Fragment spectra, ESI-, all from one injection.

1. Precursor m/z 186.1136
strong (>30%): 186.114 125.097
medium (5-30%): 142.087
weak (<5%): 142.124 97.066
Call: [M-H]- of C9H17NO3; a weak lead is 9-amino-9-oxononanoic acid, NC(=O)CCCCCCCC(=O)O or something close to it. Likely class: Fatty Acyls. Confidence 0.51.
Assigned peaks: 186.114 C9H16NO3- (precursor); 142.124 C8H16NO- loss of CO2; 142.087 C7H12NO2- loss of C2H4O; 125.097 C8H13O- loss of CH3NO2; 97.066 C6H9O- loss of C3H7NO2
Chance of each structure for C9H17NO3 [M-H]-: 9-amino-9-oxononanoic acid, NC(=O)CCCCCCCC(=O)O: 36%; 8-amino-2-methyl-8-oxooctanoic acid, CC(CCCCCC(N)=O)C(=O)O: 4%; other: 60%

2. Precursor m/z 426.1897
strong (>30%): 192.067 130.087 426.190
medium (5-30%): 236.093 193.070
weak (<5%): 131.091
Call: A weak lead: LPC 9:1;O2, C17H34NO9P, [M-H]-. A better scan would help confirm this. Confidence 0.56.
Assigned peaks: 426.190 C17H33NO9P- (precursor); 192.067 C10H10NO3-; 130.087 C6H12NO2-

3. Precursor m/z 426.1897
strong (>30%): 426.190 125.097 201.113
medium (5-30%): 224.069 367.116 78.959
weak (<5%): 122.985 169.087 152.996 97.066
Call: A weak lead: LPC 9:1;O2, C17H34NO9P, [M-H]-. Confidence 0.60.
Assigned peaks: 426.190 C17H33NO9P- (precursor); 367.116 C14H24O9P- loss of C3H9N; 224.069 C7H15NO5P-; 201.113 C10H17O4-; 169.087 C9H13O3-; 152.996 C3H6O5P-; 125.097 C8H13O-; 122.985 C2H4O4P-; 97.066 C6H9O-; 78.959 O3P-

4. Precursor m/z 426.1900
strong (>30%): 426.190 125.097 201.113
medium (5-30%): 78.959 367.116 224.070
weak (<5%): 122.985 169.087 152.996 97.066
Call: A weak lead: LPC 9:1;O2, C17H34NO9P, [M-H]-. Confidence 0.60.
Assigned peaks: 426.190 C17H33NO9P- (precursor); 367.116 C14H24O9P- loss of C3H9N; 224.070 C7H15NO5P-; 201.113 C10H17O4-; 169.087 C9H13O3-; 152.996 C3H6O5P-; 125.097 C8H13O-; 122.985 C2H4O4P-; 97.066 C6H9O-; 78.959 O3P-

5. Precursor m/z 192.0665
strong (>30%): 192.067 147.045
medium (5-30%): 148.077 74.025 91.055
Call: [M-H]- of C10H11NO3; best candidate, uncertain: N-Formyl-phenylalanine, O=CNC(Cc1ccccc1)C(=O)O. Likely class: Carboxylic acids and derivatives. Confidence 0.68.
Assigned peaks: 192.067 C10H10NO3- (precursor); 148.077 C9H10NO- loss of CO2; 147.045 C9H7O2- loss of CH3NO; 91.055 C7H7-; 74.025 C2H4NO2-
Chance of each structure for C10H11NO3 [M-H]-: N-Formyl-phenylalanine, O=CNC(Cc1ccccc1)C(=O)O: 68%; Phenylacetylglycine, O=C(O)CNC(=O)Cc1ccccc1: 3%; other: 29%

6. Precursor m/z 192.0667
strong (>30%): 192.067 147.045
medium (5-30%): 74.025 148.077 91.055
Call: [M-H]- of C10H11NO3; best candidate, uncertain: N-Formyl-phenylalanine, O=CNC(Cc1ccccc1)C(=O)O. Likely class: Carboxylic acids and derivatives. Confidence 0.68.
Assigned peaks: 192.067 C10H10NO3- (precursor); 148.077 C9H10NO- loss of CO2; 147.045 C9H7O2- loss of CH3NO; 91.055 C7H7-; 74.025 C2H4NO2-
Chance of each structure for C10H11NO3 [M-H]-: N-Formyl-phenylalanine, O=CNC(Cc1ccccc1)C(=O)O: 68%; Phenylacetylglycine, O=C(O)CNC(=O)Cc1ccccc1: 3%; other: 29%

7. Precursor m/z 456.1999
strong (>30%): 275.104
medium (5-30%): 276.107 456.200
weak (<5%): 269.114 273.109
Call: The ion is C18H35NO10P-. A better scan would help confirm this.

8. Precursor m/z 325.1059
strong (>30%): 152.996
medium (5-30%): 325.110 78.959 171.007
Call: Ion C12H22O8P-, likely [M-H]- of C12H23O8P; structure open. Likely class: Glycerophospholipids. Confidence 0.99.
Assigned peaks: 325.110 C12H22O8P- (precursor); 171.007 C3H8O6P-; 152.996 C3H6O5P-; 78.959 O3P-

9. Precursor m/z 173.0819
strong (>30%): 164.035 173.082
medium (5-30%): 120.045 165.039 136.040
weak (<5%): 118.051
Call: Ion formula probably C8H13O4-. Much of the strong signal is not assigned to this ion.

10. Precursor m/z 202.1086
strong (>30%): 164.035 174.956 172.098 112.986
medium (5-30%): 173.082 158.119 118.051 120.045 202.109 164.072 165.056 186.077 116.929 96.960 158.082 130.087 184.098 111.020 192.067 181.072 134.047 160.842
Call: Ion C9H16NO4-, likely [M-H]- of C9H17NO4; structure open. Much of the strong signal is not assigned to this ion.

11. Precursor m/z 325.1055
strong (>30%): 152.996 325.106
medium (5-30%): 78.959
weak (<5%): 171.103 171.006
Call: Ion C12H22O8P-, likely [M-H]- of C12H23O8P; structure open. Likely class: Glycerophospholipids. Confidence 0.99.
Assigned peaks: 325.106 C12H22O8P- (precursor); 171.103 C9H15O3-; 152.996 C3H6O5P-; 78.959 O3P-

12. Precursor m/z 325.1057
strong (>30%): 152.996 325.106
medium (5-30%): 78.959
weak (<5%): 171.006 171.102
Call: Ion C12H22O8P-, likely [M-H]- of C12H23O8P; structure open. Likely class: Glycerophospholipids. Confidence 0.99.
Assigned peaks: 325.106 C12H22O8P- (precursor); 152.996 C3H6O5P-; 78.959 O3P-

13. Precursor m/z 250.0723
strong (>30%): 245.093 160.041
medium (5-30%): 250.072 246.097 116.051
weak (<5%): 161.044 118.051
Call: The ion is C12H12NO5-. A better scan would help confirm this. Much of the strong signal is not assigned to this ion.

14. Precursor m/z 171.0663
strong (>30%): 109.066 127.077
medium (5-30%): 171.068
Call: The ion is C8H11O4-. A better scan would help confirm this. Confidence 0.97.
Assigned peaks: 171.068 C8H11O4- (precursor); 127.077 C7H11O2- loss of CO2; 109.066 C7H9O- loss of CH2O3

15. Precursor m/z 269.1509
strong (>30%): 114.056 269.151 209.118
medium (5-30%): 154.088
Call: Ion formula probably C13H21N2O4-. Likely class: Carboxylic acids and derivatives. Confidence 0.78.
Assigned peaks: 269.151 C13H21N2O4- (precursor); 209.118 C12H17O3- loss of CH4N2O; 154.088 C8H12NO2-; 114.056 C5H8NO2-

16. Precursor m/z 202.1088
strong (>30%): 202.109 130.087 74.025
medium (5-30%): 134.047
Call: Ion formula probably C9H16NO4-. Likely class: Carboxylic acids and derivatives. Confidence 0.83.
Assigned peaks: 202.109 C9H16NO4- (precursor); 130.087 C6H12NO2- loss of C3H4O2; 74.025 C2H4NO2-

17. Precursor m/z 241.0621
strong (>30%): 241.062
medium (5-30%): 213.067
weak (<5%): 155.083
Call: Ion C13H9N2O3-, likely [M-H]- of C13H10N2O3; structure open. A better scan would help confirm this. Confidence 0.87.
Assigned peaks: 241.062 C13H9N2O3- (precursor); 213.067 C12H9N2O2- loss of CO

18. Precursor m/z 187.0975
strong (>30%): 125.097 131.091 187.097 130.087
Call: The ion is C9H15O4-.

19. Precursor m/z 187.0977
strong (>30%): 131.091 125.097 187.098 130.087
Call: The ion is C9H15O4-.

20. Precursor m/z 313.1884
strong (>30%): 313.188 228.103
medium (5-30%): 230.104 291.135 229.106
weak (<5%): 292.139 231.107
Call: The ion is C14H25N4O4-. A better scan would help confirm this.

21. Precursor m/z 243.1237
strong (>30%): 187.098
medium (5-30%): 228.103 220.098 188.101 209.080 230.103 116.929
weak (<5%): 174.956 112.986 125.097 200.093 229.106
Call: Ion formula probably C12H19O5-. Confidence 0.65.
Assigned peaks: 187.098 C9H15O4- loss of C3H4O

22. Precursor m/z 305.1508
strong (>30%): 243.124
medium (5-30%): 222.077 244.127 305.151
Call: The ion is C16H21N2O4-. A better scan would help confirm this. Much of the strong signal is not assigned to this ion.
